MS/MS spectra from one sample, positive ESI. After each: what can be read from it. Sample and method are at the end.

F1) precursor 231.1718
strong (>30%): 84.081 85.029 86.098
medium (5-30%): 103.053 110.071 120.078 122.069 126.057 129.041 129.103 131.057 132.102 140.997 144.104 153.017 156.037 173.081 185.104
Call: Ion C11H23N2O3+, likely [M+H]+ of C11H22N2O3; structure open. A better scan would help confirm this. tR 1.5 min.
Peaks:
132.102 C6H14NO2+ loss of C5H9NO
129.103 C6H13N2O+
85.029 C4H5O2+
84.081 C5H10N+

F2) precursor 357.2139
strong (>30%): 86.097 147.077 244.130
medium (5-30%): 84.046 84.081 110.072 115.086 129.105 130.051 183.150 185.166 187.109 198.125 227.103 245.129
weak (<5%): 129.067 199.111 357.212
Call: [M+H]+ of C16H28N4O5; a weak lead is Ile-Pro-Gln, CCC(C)C(N)C(=O)N1CCCC1C(=O)NC(CCC(N)=O)C(=O)O or something close to it. tR 1.6 min.
Peaks:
357.212 C16H29N4O5+ precursor
245.129 C14H17N2O2+
244.130 C10H18N3O4+
227.103 C10H15N2O4+
198.125 C9H16N3O2+
187.109 C8H15N2O3+
185.166 C10H21N2O+
183.150 C10H19N2O+
147.077 C5H11N2O3+
130.051 C5H8NO3+
129.067 C5H9N2O2+
110.072 C5H8N3+
86.097 C5H12N+
84.081 C5H10N+
84.046 C4H6NO+
Ranked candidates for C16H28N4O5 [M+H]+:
Ile-Pro-Gln, CCC(C)C(N)C(=O)N1CCCC1C(=O)NC(CCC(N)=O)C(=O)O, p=0.38
Leu-Pro-Gln, CC(C)CC(N)C(=O)N1CCCC1C(=O)NC(CCC(N)=O)C(=O)O, p=0.20
none of these, p=0.42

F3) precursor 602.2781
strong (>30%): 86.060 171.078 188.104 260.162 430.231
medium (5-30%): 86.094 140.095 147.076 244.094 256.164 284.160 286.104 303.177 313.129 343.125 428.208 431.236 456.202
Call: Ion C24H40N7O11+, likely [M+H]+ of C24H39N7O11; structure open. A better scan would help confirm this. tR 1.6 min.
Peaks:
286.104 C11H16N3O6+
256.164 C7H22N5O5+
188.104 C7H14N3O3+
171.078 C7H11N2O3+
86.060 C4H8NO+

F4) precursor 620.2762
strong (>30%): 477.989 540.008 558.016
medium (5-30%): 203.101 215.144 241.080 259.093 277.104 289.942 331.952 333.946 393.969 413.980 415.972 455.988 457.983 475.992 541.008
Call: Ion formula C25H42N5O13+; adduct and structure open. A better scan would help confirm this. Some main peaks are unassigned, so the spectrum may be mixed. tR 1.6 min.

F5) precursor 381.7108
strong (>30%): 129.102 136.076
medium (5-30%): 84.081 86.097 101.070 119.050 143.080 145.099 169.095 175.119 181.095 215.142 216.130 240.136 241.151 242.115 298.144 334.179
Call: By mass alone: 86.097 C5H12N+, 84.081 C5H10N+. Formula: undetermined. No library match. tR 1.6 min.

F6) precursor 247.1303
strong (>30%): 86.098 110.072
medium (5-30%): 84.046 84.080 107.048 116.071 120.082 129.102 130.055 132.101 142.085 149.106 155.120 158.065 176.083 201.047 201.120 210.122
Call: Ion formula C10H19N2O5+; adduct and structure open. A better scan would help confirm this. tR 1.6 min.

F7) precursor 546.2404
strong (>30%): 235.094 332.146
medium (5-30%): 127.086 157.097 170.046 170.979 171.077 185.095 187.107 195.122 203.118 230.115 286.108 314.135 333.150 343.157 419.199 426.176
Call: Best ion formula, uncertain: C22H36N5O11+. tR 1.6 min.
Peaks:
419.199 C13H31N4O11+
332.146 C13H22N3O7+
314.135 C13H20N3O6+
286.108 C16H16NO4+
235.094 C8H15N2O6+
230.115 C9H16N3O4+
203.118 C12H15N2O+
185.095 C11H11N3+•
171.077 C7H11N2O3+
170.046 C7H8NO4+

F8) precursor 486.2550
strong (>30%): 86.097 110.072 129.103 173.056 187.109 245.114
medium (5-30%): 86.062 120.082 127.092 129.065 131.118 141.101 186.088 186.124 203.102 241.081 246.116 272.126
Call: Best ion formula, uncertain: C21H36N5O8+. A better scan would help confirm this. tR 1.7 min.
Peaks:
245.114 C10H17N2O5+
187.109 C8H15N2O3+
186.124 C8H16N3O2+
186.088 C7H12N3O3+
173.056 C6H9N2O4+
131.118 C6H15N2O+
129.103 C6H13N2O+
110.072 C5H8N3+
86.097 C5H12N+

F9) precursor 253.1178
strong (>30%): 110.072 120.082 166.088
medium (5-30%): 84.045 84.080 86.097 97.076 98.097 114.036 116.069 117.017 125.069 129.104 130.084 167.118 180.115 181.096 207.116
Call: Best ion formula, uncertain: C12H17N2O4+. tR 1.7 min.
Peaks:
167.118 C9H15N2O+ loss of C3H2O3
166.088 C9H12NO2+ loss of C3H5NO2
120.082 C8H10N+
98.097 C6H12N+
97.076 C5H9N2+
86.097 C5H12N+
84.045 C4H6NO+
Ranked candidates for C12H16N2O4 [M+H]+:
Ser-phe, NC(CO)C(=O)NC(Cc1ccccc1)C(=O)O, p=0.22
H-Phe-Ser-OH, NC(Cc1ccccc1)C(=O)NC(CO)C(=O)O, p=0.04
none of these, p=0.74

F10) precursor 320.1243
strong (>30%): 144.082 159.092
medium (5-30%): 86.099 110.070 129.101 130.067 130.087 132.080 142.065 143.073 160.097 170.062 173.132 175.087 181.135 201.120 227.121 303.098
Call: [M+H]+ of C15H17N3O5; probably Tryptophyl-Aspartate, NC(Cc1c[nH]c2ccccc12)C(=O)NC(CC(=O)O)C(=O)O or a near isomer. Likely class: Carboxylic acids and derivatives. tR 1.7 min.
Peaks:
303.098 C15H15N2O5+ loss of NH3
175.087 C10H11N2O+
173.132 C13H17+
170.062 C11H8NO+
159.092 C10H11N2+
144.082 C10H10N+
143.073 C10H9N+•
130.087 C6H12NO2+
130.067 C9H8N+
Ranked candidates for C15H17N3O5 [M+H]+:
Tryptophyl-Aspartate, NC(Cc1c[nH]c2ccccc12)C(=O)NC(CC(=O)O)C(=O)O, p=0.71
none of these, p=0.29

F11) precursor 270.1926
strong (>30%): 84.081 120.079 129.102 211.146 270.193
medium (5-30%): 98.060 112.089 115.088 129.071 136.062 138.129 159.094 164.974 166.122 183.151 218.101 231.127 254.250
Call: Best ion formula, uncertain: C12H24N5O2+. A better scan would help confirm this. tR 1.7 min.
Peaks:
270.193 C12H24N5O2+ precursor
211.146 C11H19N2O2+ loss of CH5N3
166.122 C8H14N4+•
138.129 C9H16N+
136.062 C5H6N5+
129.102 C6H13N2O+
98.060 C5H8NO+
84.081 C5H10N+
Ranked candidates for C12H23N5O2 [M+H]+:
cyclo(L-Leu-Arg), CC(C)CC1NC(=O)C(CCCNC(=N)N)NC1=O, p=0.25
CCC(C)C1NC(=O)C(CCCNC(=N)N)NC1=O (in silico), p=0.04
none of these, p=0.71

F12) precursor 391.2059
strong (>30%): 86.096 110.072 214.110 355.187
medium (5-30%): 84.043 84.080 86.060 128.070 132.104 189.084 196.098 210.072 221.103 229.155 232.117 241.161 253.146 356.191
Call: Ion C17H31N2O8+, likely [M+H]+ of C17H30N2O8; structure open. A better scan would help confirm this. tR 1.7 min.
Peaks:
355.187 C17H27N2O6+ loss of 2 H2O
253.146 C14H21O4+
229.155 C11H21N2O3+
221.103 C9H17O6+
214.110 C13H14N2O+•
196.098 C10H14NO3+
86.060 C4H8NO+

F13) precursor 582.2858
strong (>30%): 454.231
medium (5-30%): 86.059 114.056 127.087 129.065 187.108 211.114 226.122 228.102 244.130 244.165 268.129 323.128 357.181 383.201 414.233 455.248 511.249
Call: By mass alone: 127.087 C6H11N2O+, 114.056 C5H8NO2+. Formula: undetermined. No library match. tR 1.7 min.

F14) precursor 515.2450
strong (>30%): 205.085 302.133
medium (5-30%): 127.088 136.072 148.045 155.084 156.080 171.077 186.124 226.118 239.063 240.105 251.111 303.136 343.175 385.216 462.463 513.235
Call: Ion C21H35N6O9+, likely [M+H]+ of C21H34N6O9; structure open. A better scan would help confirm this. tR 1.7 min.
Peaks:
302.133 C7H20N5O8+
251.111 C6H15N6O5+
186.124 C8H16N3O2+
171.077 C7H11N2O3+
136.072 C3H10N3O3+
127.088 C6H11N2O+
Ranked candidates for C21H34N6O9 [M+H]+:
CC(C)C(NC(=O)C(N)CC(N)=O)C(=O)N1CCCC1C(=O)NCC(=O)NC(CCC(=O)O)C(=O)O (in silico), p=0.15
none of these, p=0.85

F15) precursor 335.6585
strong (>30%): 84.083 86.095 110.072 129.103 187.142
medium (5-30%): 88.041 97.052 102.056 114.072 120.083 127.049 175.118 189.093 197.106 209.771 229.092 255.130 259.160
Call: By mass alone: 102.056 C4H8NO2+, 88.041 C3H6NO2+. Formula: undetermined. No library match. tR 1.7 min.

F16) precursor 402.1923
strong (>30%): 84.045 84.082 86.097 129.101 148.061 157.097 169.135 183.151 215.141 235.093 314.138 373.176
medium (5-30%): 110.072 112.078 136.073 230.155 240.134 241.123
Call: By mass alone: 169.135 C9H17N2O+, 86.097 C5H12N+, 84.045 C4H6NO+. Commonly read as 86.097 (leucine or isoleucine immonium), 84.045 (glutamate or glutamine fragment), though other structures fit. Formula: undetermined. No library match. tR 1.7 min.

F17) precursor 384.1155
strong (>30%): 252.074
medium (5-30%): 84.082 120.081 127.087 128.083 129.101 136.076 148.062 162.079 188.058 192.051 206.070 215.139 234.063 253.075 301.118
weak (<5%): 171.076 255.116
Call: [M+H]+ of C14H17N5O8, probably S-N6-succinyladenosine, O=C(O)CC(Nc1ncnc2c1ncn2C1OC(CO)C(O)C1O)C(=O)O. tR 1.8 min.
Peaks:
252.074 C9H10N5O4+ (*n1cnc2c(NC(CC(=O)O)C(=O)O)ncnc21)
192.051 C6H10NO6+
188.058 C8H6N5O+
171.076 C7H11N2O3+
162.079 C7H8N5+
148.062 C6H6N5+
136.076 C8H10NO+
128.083 C5H10N3O+
127.087 C6H11N2O+
120.081 C8H10N+
Ranked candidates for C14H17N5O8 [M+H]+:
S-N6-succinyladenosine, O=C(O)CC(Nc1ncnc2c1ncn2C1OC(CO)C(O)C1O)C(=O)O, p=0.79
none of these, p=0.21

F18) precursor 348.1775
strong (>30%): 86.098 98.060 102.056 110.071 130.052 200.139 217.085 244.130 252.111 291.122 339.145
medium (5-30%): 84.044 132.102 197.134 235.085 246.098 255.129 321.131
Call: Best ion formula, uncertain: C14H26N3O7+. A better scan would help confirm this. tR 1.8 min.
Peaks:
252.111 C12H16N2O4+•
246.098 C10H16NO6+
244.130 C10H18N3O4+
235.085 C12H13NO4+•
217.085 C11H11N3O2+•
200.139 C9H18N3O2+
132.102 C6H14NO2+
130.052 C8H6N2+•
110.071 C5H8N3+
102.056 C4H8NO2+
98.060 C5H8NO+
84.044 C4H6NO+

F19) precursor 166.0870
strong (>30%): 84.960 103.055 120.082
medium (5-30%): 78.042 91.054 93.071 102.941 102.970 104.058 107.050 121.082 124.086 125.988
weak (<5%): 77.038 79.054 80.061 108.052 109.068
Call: [M+H]+ of C9H11NO2, probably Phenylalanine, NC(Cc1ccccc1)C(=O)O. A better scan would help confirm this. tR 1.8 min.
Peaks:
120.082 C8H10N+ phenylalanine immonium
107.050 C7H7O+ loss of C2H5NO
103.055 C8H7+ loss of CH5NO2
93.071 C7H9+ (*Cc1ccccc1)
91.054 C7H7+ benzyl/tropylium
79.054 C6H7+ (*c1ccccc1)
Ranked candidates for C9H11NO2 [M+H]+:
Phenylalanine, NC(Cc1ccccc1)C(=O)O, p=0.76
none of these, p=0.24

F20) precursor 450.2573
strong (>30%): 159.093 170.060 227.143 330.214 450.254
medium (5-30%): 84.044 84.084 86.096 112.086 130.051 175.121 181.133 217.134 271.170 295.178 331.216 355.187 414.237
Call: Neutral losses: 2 H2O to 414.237. By mass alone: 159.093 C10H11N2+, 130.051 C5H8NO3+, 86.096 C5H12N+, 84.044 C4H6NO+. Commonly read as 159.093 (tryptophan immonium), though other structures fit. Formula: undetermined. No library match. tR 1.8 min.

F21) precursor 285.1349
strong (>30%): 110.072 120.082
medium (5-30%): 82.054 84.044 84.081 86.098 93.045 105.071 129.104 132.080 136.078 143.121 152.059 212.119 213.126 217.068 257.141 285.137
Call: Best ion formula, uncertain: C15H17N4O2+. tR 1.9 min.
Peaks:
285.137 C15H17N4O2+ precursor
257.141 C14H17N4O+ loss of CO
213.126 C13H15N3+•
212.119 C13H14N3+ loss of C2H3NO2
132.080 C9H10N+
120.082 C8H10N+
110.072 C5H8N3+
105.071 C8H9+
93.045 C5H5N2+
84.081 C5H10N+
84.044 C4H6NO+
Ranked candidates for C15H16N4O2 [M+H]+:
CYCLO(-HIS-PHE), O=C1NC(Cc2cnc[nH]2)C(=O)NC1Cc1ccccc1, p=0.39
none of these, p=0.61

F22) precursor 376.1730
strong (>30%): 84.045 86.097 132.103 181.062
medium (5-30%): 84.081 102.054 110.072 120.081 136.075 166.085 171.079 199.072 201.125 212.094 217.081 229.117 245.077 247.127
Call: [M+H]+ of C15H25N3O8; a weak lead is Glu-Asp-Ile, CCC(C)C(NC(=O)C(CC(=O)O)NC(=O)C(N)CCC(=O)O)C(=O)O or something close to it. tR 1.9 min.
Peaks:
245.077 C9H13N2O6+
212.094 C10H14NO4+
201.125 C9H17N2O3+
199.072 C8H11N2O4+
181.062 C8H9N2O3+
171.079 C10H9N3+•
132.103 C6H14NO2+
120.081 C8H10N+
110.072 C5H8N3+
86.097 C5H12N+
84.081 C5H10N+
84.045 C4H6NO+
Ranked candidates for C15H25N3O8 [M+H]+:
Glu-Asp-Ile, CCC(C)C(NC(=O)C(CC(=O)O)NC(=O)C(N)CCC(=O)O)C(=O)O, p=0.27
Glu-Asp-Leu, CC(C)CC(NC(=O)C(CC(=O)O)NC(=O)C(N)CCC(=O)O)C(=O)O, p=0.05
none of these, p=0.68

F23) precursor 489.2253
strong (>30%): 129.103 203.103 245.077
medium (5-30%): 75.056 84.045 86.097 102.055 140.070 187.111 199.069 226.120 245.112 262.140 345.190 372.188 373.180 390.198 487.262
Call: By mass alone: 102.055 C4H8NO2+, 86.097 C5H12N+, 84.045 C4H6NO+, 75.056 C2H7N2O+. Commonly read as 86.097 (leucine or isoleucine immonium), 84.045 (glutamate or glutamine fragment), though other structures fit. Formula: undetermined. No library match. tR 1.9 min.

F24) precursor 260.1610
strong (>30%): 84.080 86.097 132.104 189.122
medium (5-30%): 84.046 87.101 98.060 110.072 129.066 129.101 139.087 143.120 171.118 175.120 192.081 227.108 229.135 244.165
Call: Ion C11H22N3O4+, likely [M+H]+ of C11H21N3O4; structure open. A better scan would help confirm this. tR 1.9 min.
Peaks:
139.087 C7H11N2O+
129.066 C5H9N2O2+
110.072 C5H8N3+
98.060 C5H8NO+
86.097 C5H12N+
84.080 C5H10N+
Ranked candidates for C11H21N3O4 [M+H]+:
Gly-Ala-Ile, CCC(C)C(NC(=O)C(C)NC(=O)CN)C(=O)O, p=0.18
Ala-Gly-Ile, CCC(C)C(NC(=O)CNC(=O)C(C)N)C(=O)O, p=0.09
Leucyl-Gamma-glutamate, CC(C)CC(N)C(=O)NC(=O)CCC(N)C(=O)O, p=0.05
none of these, p=0.68

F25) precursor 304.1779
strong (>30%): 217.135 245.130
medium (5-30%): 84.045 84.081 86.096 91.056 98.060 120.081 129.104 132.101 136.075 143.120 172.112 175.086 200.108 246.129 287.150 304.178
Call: [M+H]+ of C15H21N5O2; probably N=C(N)NCCCC1NC(=O)C(Cc2ccccc2)NC1=O or a near isomer. tR 1.9 min.
Peaks:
304.178 C15H22N5O2+ precursor
245.130 C14H17N2O2+ loss of CH5N3
217.135 C13H17N2O+ loss of C2H5N3O
200.108 C13H14NO+
172.112 C12H14N+
120.081 C8H10N+
98.060 C5H8NO+
91.056 C7H7+
86.096 C5H12N+
84.081 C5H10N+
84.045 C4H6NO+
Ranked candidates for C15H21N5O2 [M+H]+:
N=C(N)NCCCC1NC(=O)C(Cc2ccccc2)NC1=O, p=0.73
none of these, p=0.27

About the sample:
Sample origin: Flavonifractor plautii
Instrument: maXis
Strain: Clostridium orbiscindens CC43_001K
Extract: methanol
Medium: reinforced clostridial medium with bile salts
Material: bacterial culture
Method: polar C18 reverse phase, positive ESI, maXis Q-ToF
Time: 72 h anaerobic incubation
Project: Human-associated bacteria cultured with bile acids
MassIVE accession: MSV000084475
